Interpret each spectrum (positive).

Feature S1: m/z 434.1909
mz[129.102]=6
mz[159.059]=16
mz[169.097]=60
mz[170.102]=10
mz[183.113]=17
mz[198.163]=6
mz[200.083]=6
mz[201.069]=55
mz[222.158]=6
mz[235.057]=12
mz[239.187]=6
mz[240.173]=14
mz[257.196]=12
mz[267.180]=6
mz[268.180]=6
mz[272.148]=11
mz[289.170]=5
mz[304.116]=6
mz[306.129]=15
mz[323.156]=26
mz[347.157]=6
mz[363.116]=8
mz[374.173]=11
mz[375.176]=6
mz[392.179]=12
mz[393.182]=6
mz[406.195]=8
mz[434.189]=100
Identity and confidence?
Ion formula probably C17H32N5O4S2+. This scan alone may not settle the call. Retention 0.4 min.
Peak formulas, by exact mass: 129.102 = C6H13N2O+; 159.059 = C6H11N2OS+; 169.097 = C8H13N2O2+; 183.113 = C9H15N2O2+; 200.083 = C13H12O2+•; 239.187 = C12H23N4O+; 257.196 = C12H25N4O2+; 267.180 = C13H23N4O2+; 268.180 = C9H26N5O2S+; 272.148 = C11H20N4O4+•; 289.170 = C12H25N4O2S+; 304.116 = C12H22N3O2S2+; 323.156 = C12H27N4O2S2+; 347.157 = C14H27N4O2S2+; 363.116 = C13H23N4O4S2+; 392.179 = C15H30N5O3S2+; 406.195 = C16H32N5O3S2+; 434.189 = precursor

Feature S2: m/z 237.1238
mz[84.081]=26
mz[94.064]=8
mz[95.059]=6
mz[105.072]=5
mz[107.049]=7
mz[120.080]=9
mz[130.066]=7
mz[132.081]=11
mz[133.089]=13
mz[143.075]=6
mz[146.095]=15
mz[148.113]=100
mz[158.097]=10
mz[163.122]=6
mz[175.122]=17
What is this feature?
Ion formula probably C12H17N2O3+. This scan alone may not settle the call. Retention 0.7 min.
Peak formulas, by exact mass: 84.081 = C5H10N+; 95.059 = C5H7N2+; 107.049 = C7H7O+; 120.080 = C8H10N+; 132.081 = C9H10N+; 148.113 = C10H14N+; 158.097 = C11H12N+

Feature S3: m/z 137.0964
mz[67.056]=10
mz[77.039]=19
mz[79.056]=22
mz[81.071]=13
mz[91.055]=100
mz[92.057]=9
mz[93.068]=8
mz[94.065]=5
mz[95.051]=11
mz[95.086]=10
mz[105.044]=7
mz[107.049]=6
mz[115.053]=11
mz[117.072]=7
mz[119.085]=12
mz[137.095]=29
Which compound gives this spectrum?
Formula candidates: C9H13O+ (score 0.90, explains 49%). If C9H13O+: assigned ions: 119.085 C9H11+, 107.049 C7H7O+, 95.086 C7H11+, 91.055 C7H7+, 81.071 C6H9+, 77.039 C6H5+. Neutral losses: H2O to 119.085, C2H6O to 91.055. Retention 0.8 min.

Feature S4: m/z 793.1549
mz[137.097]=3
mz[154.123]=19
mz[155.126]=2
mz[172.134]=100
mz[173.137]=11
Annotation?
Fragments with one fitting formula: 172.134 C9H18NO2+, 154.123 C9H16NO+. Retention 0.9 min.

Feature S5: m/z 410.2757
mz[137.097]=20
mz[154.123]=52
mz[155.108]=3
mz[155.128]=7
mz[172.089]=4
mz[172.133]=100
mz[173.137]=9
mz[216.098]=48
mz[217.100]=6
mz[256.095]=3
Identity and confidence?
Formula candidates: C19H40NO8+ (score 0.17, explains 68%). Fragments with one fitting formula: 172.133 C9H18NO2+, 154.123 C9H16NO+, 137.097 C9H13O+. Retention 1.0 min.

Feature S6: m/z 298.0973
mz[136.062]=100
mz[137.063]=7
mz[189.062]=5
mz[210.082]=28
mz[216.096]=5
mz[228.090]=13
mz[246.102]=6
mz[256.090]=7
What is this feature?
C11H16N5O3S+; most likely C11H15N5O3S as [M+H]+. No structure assigned. Retention 1.0 min.
Possible structures for C11H15N5O3S [M+H]+ (probability): 5'-methylthioadenosine, CSCC1OC(n2cnc3c(N)ncnc32)C(O)C1O (0.47); none of these (0.53)
Peak formulas, by exact mass: 136.062 = C5H6N5+; 210.082 = C10H14N2OS+•; 228.090 = C8H14N5OS+

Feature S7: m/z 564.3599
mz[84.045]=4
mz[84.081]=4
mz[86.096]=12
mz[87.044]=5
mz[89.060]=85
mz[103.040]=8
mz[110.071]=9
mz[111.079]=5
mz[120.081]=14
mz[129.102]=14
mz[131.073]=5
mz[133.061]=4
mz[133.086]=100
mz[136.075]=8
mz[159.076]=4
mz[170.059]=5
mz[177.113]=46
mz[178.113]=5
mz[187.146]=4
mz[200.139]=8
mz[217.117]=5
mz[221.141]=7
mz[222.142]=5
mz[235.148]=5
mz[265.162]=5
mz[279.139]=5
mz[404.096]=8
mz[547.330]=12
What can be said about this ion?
Likely dodecaethylene glycol, OCCOCCOCCOCCOCCOCCOCCOCCOCCOCCOCCOCCO (C24H50O13, [M+NH4]+). Class: Organooxygen compounds. Retention 3.3 min.
Possible structures for C24H50O13 [M+NH4]+ (probability): dodecaethylene glycol, OCCOCCOCCOCCOCCOCCOCCOCCOCCOCCOCCOCCO (0.79); none of these (0.21)
Peak formulas, by exact mass: 87.044 = C4H7O2+; 89.060 = C4H9O2+ (piece *CCOCCO); 133.086 = C6H13O3+ (piece *CCOCCOCCO); 177.113 = C8H17O4+ (piece *CCOCCOCCOCCO); 235.148 = C18H19+; 279.139 = C19H19O2+; 547.330 = C24H51O13+

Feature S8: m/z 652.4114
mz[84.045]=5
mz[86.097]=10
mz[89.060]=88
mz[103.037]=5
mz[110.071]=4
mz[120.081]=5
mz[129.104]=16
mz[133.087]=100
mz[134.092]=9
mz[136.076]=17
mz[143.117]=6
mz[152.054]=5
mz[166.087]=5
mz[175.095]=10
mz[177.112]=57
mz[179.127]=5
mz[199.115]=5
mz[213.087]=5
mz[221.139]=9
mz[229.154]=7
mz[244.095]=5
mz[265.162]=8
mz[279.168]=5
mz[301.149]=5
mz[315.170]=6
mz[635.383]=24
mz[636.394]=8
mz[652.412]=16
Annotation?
Likely HO-PEG14-OH, OCCOCCOCCOCCOCCOCCOCCOCCOCCOCCOCCOCCOCCOCCO (C28H58O15, [M+NH4]+). Class: Organooxygen compounds. Retention 3.5 min.
Possible structures for C28H58O15 [M+NH4]+ (probability): HO-PEG14-OH, OCCOCCOCCOCCOCCOCCOCCOCCOCCOCCOCCOCCOCCOCCO (0.81); none of these (0.19)
Peak formulas, by exact mass: 89.060 = C4H9O2+ (piece *CCOCCO); 166.087 = C9H12NO2+; 177.112 = C8H17O4+ (piece *CCOCCOCCOCCO); 179.127 = C8H19O4+ (piece *CCOCCOCCOCCO); 221.139 = C10H21O5+ (piece *CCOCCOCCOCCOCCO); 301.149 = C11H25O9+; 635.383 = C28H59O15+; 652.412 = precursor

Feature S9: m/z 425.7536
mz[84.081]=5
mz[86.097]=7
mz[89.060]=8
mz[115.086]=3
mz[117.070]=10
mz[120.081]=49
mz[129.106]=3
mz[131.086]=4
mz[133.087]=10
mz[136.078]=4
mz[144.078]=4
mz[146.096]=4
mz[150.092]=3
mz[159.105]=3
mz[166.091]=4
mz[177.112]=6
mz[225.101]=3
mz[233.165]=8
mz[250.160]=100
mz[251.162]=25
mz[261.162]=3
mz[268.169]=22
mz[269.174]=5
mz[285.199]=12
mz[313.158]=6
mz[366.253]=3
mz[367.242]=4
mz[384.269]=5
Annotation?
Fragments with one fitting formula: 120.081 C8H10N+, 117.070 C9H9+, 89.060 C4H9O2+. Often a marker: 120.081 (phenylalanine immonium); isomers are possible. Retention 3.7 min.

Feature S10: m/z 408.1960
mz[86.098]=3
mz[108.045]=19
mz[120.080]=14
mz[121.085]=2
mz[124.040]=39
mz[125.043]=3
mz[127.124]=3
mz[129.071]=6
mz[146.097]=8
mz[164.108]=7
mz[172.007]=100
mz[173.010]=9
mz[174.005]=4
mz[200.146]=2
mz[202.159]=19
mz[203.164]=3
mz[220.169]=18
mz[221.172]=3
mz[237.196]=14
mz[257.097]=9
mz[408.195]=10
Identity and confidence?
[M+H]+ of C20H29N3O4S; a weak lead is CC(C)CN(CC(O)C(N)Cc1ccccc1)S(=O)(=O)c1ccc(N)c(O)c1 or something close to it. Class: Benzene and substituted derivatives. Retention 3.8 min.
Possible structures for C20H29N3O4S [M+H]+ (probability): CC(C)CN(CC(O)C(N)Cc1ccccc1)S(=O)(=O)c1ccc(N)c(O)c1 (0.36); CC(C)CN(CC(O)C(N)Cc1ccccc1)S(=O)(=O)c1ccc(O)c(N)c1 (0.11); CC(C)CN(CC(O)C(N)Cc1ccccc1)S(=O)(=O)c1ccc(NO)cc1 (0.04); none of these (0.49)
Peak formulas, by exact mass: 108.045 = C6H6NO+; 120.080 = C8H10N+; 124.040 = C6H6NO2+; 129.071 = C10H9+; 146.097 = C10H12N+; 172.007 = C6H6NO3S+; 202.159 = C14H20N+; 220.169 = C14H22NO+; 237.196 = C14H25N2O+; 408.195 = precursor

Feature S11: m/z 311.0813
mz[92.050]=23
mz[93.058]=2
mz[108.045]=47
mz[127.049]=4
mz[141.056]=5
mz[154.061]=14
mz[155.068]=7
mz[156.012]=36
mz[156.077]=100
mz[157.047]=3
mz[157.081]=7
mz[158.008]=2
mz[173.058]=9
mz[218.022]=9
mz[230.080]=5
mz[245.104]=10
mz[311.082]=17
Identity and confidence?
Likely Sulfadimethoxine, COc1cc(NS(=O)(=O)c2ccc(N)cc2)nc(OC)n1 (C12H14N4O4S, [M+H]+). Class: Benzene and substituted derivatives. Retention 3.8 min.
Possible structures for C12H14N4O4S [M+H]+ (probability): Sulfadimethoxine, COc1cc(NS(=O)(=O)c2ccc(N)cc2)nc(OC)n1 (0.79); sulphamoprine, COc1cc(OC)nc(NS(=O)(=O)c2ccc(N)cc2)n1 (0.09); Sulfadoxine, COc1ncnc(NS(=O)(=O)c2ccc(N)cc2)c1OC (0.05); none of these (0.07)
Peak formulas, by exact mass: 92.050 = C6H6N+ (piece *c1ccc(N)cc1); 108.045 = C6H6NO+; 154.061 = C6H8N3O2+ (piece *Nc1cc(OC)nc(OC)n1); 156.012 = C6H6NO2S+ (piece *S(=O)(=O)c1ccc(N)cc1); 156.077 = C6H10N3O2+ (piece *Nc1cc(OC)nc(OC)n1); 218.022 = C6H8N3O4S+ (piece *S(=O)(=O)Nc1cc(OC)nc(OC)n1); 245.104 = C12H13N4O2+; 311.082 = precursor

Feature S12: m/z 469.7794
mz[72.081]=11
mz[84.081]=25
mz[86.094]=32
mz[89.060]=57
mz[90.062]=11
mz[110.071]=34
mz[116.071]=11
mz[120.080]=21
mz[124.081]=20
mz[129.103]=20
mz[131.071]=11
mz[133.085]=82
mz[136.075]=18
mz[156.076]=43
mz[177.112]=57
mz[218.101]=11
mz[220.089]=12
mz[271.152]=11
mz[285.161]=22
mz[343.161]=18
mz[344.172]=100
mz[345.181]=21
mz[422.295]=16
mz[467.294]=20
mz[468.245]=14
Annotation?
Fragments with one fitting formula: 156.076 C6H10N3O2+, 131.071 C6H11O3+, 129.103 C6H13N2O+, 120.080 C8H10N+, 116.071 C5H10NO2+, 110.071 C5H8N3+, 89.060 C4H9O2+, 84.081 C5H10N+, 72.081 C4H10N+. Often a marker: 120.080 (phenylalanine immonium), 110.071 (histidine immonium), 89.060 (polyethylene glycol unit); isomers are possible. Retention 3.9 min.

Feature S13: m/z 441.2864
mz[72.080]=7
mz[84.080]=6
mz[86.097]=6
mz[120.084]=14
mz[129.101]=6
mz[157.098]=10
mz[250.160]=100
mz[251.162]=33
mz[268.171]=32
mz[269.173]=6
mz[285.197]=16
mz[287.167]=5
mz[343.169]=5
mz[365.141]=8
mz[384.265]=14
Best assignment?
C25H37N4O3+; most likely C25H36N4O3 as [M+H]+. No structure assigned. Class: Carboxylic acids and derivatives. Retention 3.9 min.
Possible structures for C25H36N4O3 [M+H]+ (probability): CNC(=O)NC(C(=O)NC(Cc1ccccc1)CC(O)C(N)Cc1ccccc1)C(C)C (in silico) (0.17); none of these (0.83)
Peak formulas, by exact mass: 72.080 = C4H10N+; 84.080 = C5H10N+; 86.097 = C5H12N+; 250.160 = C18H20N+; 268.171 = C18H22NO+; 285.197 = C18H25N2O+; 384.265 = C23H34N3O2+

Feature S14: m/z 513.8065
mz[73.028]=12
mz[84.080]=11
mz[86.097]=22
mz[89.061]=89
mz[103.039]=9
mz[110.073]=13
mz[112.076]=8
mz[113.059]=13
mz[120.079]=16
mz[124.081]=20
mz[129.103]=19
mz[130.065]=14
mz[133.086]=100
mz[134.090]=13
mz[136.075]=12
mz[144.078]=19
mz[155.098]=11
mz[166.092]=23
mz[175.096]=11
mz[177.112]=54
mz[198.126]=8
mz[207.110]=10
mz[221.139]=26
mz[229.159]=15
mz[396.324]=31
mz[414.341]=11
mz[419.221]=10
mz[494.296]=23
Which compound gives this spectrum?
Fragments with one fitting formula: 133.086 C6H13O3+, 130.065 C9H8N+, 129.103 C6H13N2O+, 112.076 C6H10NO+, 103.039 C4H7O3+, 86.097 C5H12N+, 84.080 C5H10N+, 73.028 C3H5O2+. Often a marker: 133.086 (polyethylene glycol unit), 86.097 (leucine or isoleucine immonium); isomers are possible. Retention 3.9 min.

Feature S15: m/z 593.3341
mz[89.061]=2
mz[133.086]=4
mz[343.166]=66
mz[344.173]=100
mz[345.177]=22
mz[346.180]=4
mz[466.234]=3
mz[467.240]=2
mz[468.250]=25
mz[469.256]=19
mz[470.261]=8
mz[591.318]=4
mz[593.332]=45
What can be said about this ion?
C33H45N4O6+; most likely C33H44N4O6 as [M+H]+. No structure assigned. Class: Tetrapyrroles and derivatives. Retention 4.1 min.
Possible structures for C33H44N4O6 [M+H]+ (probability): CCC1=C(C)C(=O)NC1CC1=NC(=Cc2[nH]c(CC3NC(=O)C(CC)C3C)c(C)c2CCC(=O)O)C(CCC(=O)O)=C1C (in silico) (0.12); CCC=C(C)C(Cc1[nH]c(C=C2N=C(CC3NC(=O)C(C)=C3CC)C(C)=C2CCC(=O)O)c(CCC(=O)O)c1C)NC=O (0.04); none of these (0.84)
Peak formulas, by exact mass: 343.166 = C19H23N2O4+; 344.173 = C19H24N2O4+•; 468.250 = C26H34N3O5+; 469.256 = C26H35N3O5+•; 593.332 = precursor

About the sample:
Source: Homo sapiens
Acquired on: maXis
Preparation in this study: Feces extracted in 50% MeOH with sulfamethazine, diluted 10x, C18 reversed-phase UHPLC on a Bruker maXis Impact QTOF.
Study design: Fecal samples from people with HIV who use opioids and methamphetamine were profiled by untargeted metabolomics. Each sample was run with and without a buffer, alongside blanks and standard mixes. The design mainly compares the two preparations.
Clinical group: HIV infection with opioid and methamphetamine addiction
Extract: 50% methanol
Treatment: with buffer
Method: C18 RP-UHPLC, Bruker maXis Impact
Material: feces
Study: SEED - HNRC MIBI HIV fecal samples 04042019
